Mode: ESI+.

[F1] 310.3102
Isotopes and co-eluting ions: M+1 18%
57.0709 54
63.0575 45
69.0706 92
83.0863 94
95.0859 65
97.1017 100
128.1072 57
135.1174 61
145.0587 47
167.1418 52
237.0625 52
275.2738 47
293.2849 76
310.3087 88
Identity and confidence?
Tentatively the lipid FA 20:1 amide (C20H39NO, [M+H]+). RT = 2.1 min.
Fragment ions: m/z 310.3087 C20H40NO+ precursor; m/z 293.2849 C20H37O+ (NH3 lost); m/z 275.2738 C20H35+ (H2O + NH3 lost); m/z 135.1174 C10H15+ (C10H25NO lost); m/z 128.1072 C7H14NO+ (C13H26 lost); m/z 97.1017 C7H13+; m/z 95.0859 C7H11+; m/z 83.0863 C6H11+; m/z 69.0706 C5H9+; m/z 57.0709 C4H9+

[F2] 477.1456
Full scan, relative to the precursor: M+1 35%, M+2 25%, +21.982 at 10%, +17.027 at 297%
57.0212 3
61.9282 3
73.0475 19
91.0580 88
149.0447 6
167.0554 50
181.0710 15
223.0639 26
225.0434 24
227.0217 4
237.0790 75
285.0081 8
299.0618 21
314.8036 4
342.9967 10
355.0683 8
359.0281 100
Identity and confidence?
Reads as siloxane background ion. RT = 1.9 min

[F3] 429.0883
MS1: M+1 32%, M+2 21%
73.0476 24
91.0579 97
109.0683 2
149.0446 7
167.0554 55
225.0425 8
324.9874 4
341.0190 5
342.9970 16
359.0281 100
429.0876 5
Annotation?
Reads as siloxane background ion. RT = 1.9 min

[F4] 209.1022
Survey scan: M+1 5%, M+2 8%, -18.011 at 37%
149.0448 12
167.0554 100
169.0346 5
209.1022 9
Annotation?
Ion formula probably C8H17O6+. RT = 1.9 min.
Ranked candidates for C8H16O6 [M+H]+: propan-2-yl (2S,3R,4R)-2,3,4,5-tetrahydroxypentanoate, CC(C)OC(=O)C(O)C(O)C(O)CO, p=19%; none of these, p=81%
Fragment ions: m/z 209.1022 C8H17O6+ precursor; m/z 167.0554 C5H11O6+ (C3H6 lost); m/z 149.0448 C5H9O5+ (C3H8O lost)

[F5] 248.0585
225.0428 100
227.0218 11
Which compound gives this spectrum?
Reads as siloxane background ion. RT = 1.8 min

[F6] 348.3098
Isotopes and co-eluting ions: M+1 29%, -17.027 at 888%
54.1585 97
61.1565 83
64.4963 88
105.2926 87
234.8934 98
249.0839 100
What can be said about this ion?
Ion formula probably C19H42NO4+. Another ion of the same compound would help confirm this. Much of the strong signal is not assigned to this ion. RT = 1.8 min

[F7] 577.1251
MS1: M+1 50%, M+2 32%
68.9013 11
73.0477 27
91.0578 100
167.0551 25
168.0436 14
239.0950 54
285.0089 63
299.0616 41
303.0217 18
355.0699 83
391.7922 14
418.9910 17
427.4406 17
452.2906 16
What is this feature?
Reads as siloxane background ion. RT = 2.1 min

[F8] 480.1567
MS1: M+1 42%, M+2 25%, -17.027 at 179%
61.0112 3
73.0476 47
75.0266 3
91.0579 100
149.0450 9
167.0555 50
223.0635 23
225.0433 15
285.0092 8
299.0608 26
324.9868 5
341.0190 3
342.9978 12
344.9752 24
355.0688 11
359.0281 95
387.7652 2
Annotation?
Reads as siloxane background ion. RT = 2.0 min

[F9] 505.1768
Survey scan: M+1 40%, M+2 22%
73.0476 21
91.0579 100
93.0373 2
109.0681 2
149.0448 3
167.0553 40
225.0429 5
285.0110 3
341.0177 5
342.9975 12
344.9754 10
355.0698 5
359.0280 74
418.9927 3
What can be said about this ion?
Reads as siloxane background ion. RT = 2.0 min

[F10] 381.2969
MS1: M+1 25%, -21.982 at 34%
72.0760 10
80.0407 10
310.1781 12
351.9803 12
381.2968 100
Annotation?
Composition C21H42NaO4+; not identified further. Another ion of the same compound would help confirm this. RT = 2.1 min

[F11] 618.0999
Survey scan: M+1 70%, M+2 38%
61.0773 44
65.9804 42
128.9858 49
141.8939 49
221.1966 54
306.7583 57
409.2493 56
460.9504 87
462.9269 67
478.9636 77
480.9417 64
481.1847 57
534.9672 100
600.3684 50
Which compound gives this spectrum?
Reads as inorganic or metal-containing ion. RT = 1.9 min

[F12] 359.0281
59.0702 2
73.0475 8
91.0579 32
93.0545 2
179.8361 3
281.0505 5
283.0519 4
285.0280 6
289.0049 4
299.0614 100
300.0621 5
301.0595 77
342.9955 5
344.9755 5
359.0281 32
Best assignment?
Reads as siloxane background ion. The spectrum may be mixed. RT = 2.0 min

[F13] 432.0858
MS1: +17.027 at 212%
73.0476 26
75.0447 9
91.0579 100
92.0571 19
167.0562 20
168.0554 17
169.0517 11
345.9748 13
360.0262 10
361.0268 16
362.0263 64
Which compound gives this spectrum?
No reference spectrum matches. Formula candidates: C19H18N3O7S+, score 0.29. RT = 1.9 min

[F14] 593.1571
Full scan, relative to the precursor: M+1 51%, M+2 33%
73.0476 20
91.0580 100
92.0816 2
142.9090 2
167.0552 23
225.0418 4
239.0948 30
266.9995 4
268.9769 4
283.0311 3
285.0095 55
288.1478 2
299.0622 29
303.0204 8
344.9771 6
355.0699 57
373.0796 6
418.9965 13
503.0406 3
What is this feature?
Reads as siloxane background ion. RT = 2.0 min

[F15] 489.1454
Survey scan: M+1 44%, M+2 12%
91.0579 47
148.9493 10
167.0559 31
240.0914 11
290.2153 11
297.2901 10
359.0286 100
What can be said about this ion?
Reads as siloxane background ion. RT = 2.1 min

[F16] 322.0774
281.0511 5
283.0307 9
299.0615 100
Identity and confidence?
Reads as siloxane background ion. RT = 1.9 min

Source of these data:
Sample origin: Homo sapiens
Acquired on: Thermo Scientific Q Exactive Orbitrap
Study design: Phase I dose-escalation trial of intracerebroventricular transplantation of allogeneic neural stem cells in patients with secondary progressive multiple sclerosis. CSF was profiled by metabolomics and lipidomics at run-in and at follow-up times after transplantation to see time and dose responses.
Material: cerebrospinal fluid
Method: lipidomics positive mode
Clinical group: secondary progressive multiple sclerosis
Treatment: intracerebroventricular transplantation of allogeneic neural stem cells
Time: run-in start (before transplantation)
Dataset: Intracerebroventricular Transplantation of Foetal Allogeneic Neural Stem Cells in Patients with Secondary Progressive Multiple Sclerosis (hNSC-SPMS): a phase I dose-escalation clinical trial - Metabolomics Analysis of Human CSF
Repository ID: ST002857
